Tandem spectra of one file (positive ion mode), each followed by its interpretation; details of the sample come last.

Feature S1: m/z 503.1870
strong (>30%): 137.058 [C8H9O2+] 311.128 [C19H19O4+]
medium (5-30%): 133.063 [C9H9O+] 161.060 [C10H9O2+] 175.073 [C11H11O2+] 187.076 [C12H11O2+] 219.076 251.105 [C17H15O2+] 279.096 323.127 [C20H19O4+]
Annotation?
[M+H-H2O]+ of C26H32O11; a weak lead is Dehydrodiconiferyl alcohol 4-O-beta-D-glucopyranoside, COc1cc(C2Oc3c(OC)cc(C=CCO)cc3C2CO)ccc1OC1OC(CO)C(O)C(O)C1O or something close to it. Class: 2-arylbenzofuran flavonoids. (p = 0.62). tR 129 s.
Structure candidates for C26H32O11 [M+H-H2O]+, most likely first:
0.62 Dehydrodiconiferyl alcohol 4-O-beta-D-glucopyranoside, COc1cc(C2Oc3c(OC)cc(C=CCO)cc3C2CO)ccc1OC1OC(CO)C(O)C(O)C1O
0.04 COc1cc(C2Oc3c(OC)cc(C=CCOC4OC(CO)C(O)C(O)C4O)cc3C2CO)ccc1O
0.34 something else

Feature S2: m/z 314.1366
strong (>30%): 119.048 [C8H7O+] 147.043 [C9H7O2+]
medium (5-30%): 91.055 [C7H7+] 150.091 [C9H12NO+] 296.128 [C18H18NO3+]
weak (<5%): 120.052 148.045 176.105 190.085
What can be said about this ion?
C18H20NO4+; most likely C18H19NO4 as [M+H]+. No structure assigned. (p = 0.83). tR 136 s.

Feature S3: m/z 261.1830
strong (>30%): 141.075 159.116 [C12H15+]
medium (5-30%): 117.068 129.068 130.072 131.085 [C10H11+] 143.084 [C11H11+] 144.092 157.099 160.121
Best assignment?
Best ion formula, uncertain: C17H25O2+. (p = 0.77). tR 168 s.
Structure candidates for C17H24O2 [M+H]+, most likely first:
0.15 CCOC(=O)C(C)C1CCCc2c(C)ccc(C)c21
0.85 something else

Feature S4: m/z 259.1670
strong (>30%): 159.115 [C12H15+]
medium (5-30%): 117.072 [C9H9+] 129.068 130.073 131.084 [C10H11+] 145.097 154.078 155.052 157.097 160.120
Best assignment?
Composition C17H23O2+; not identified further. (p = 0.98). tR 174 s.
Structure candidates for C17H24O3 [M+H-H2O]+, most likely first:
0.30 CC(=O)C(C)C(O)C(C)c1ccc(C)cc1C=CCO
0.70 something else

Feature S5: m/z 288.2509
strong (>30%): 227.201 [C14H27O2+]
medium (5-30%): 70.065 [C4H8N+] 81.071 [C6H9+] 85.102 [C6H13+] 97.995 106.087 [C4H12NO2+] 134.979 151.058 165.968 288.254 [C16H34NO3+ (precursor)]
What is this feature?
[M+H]+ of C16H33NO3; probably Lauryl diethanolamide, CCCCCCCCCCCC(=O)N(CCO)CCO or a near isomer. (p = 0.82). tR 193 s.
Structure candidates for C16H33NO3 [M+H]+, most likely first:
0.34 Lauryl diethanolamide, CCCCCCCCCCCC(=O)N(CCO)CCO
0.66 something else

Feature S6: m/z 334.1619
strong (>30%): 131.049 [C9H7O+] 189.054 [C11H9O3+] 231.104
medium (5-30%): 103.054 [C8H7+] 105.068 132.054 190.057 203.070 [C12H11O3+] 232.103
weak (<5%): 159.046 [C10H7O2+]
What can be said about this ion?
C18H24NO5+; most likely C18H23NO5 as [M+H]+. No structure assigned. (p = 0.81). tR 202 s.

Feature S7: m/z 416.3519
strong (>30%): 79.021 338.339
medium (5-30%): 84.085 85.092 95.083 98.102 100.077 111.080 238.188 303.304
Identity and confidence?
Best ion formula, uncertain: C27H46NO2+. A better scan would help confirm this. Some main peaks are unassigned, so the spectrum may be mixed. tR 316 s.

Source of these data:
Instrument: Maxis II HD Bruker q-TOF
Material: 3-hydroxy-4-(2-hydroxy-6-methylheptan-2-yl)benzoic acid
Run type: standard
Title: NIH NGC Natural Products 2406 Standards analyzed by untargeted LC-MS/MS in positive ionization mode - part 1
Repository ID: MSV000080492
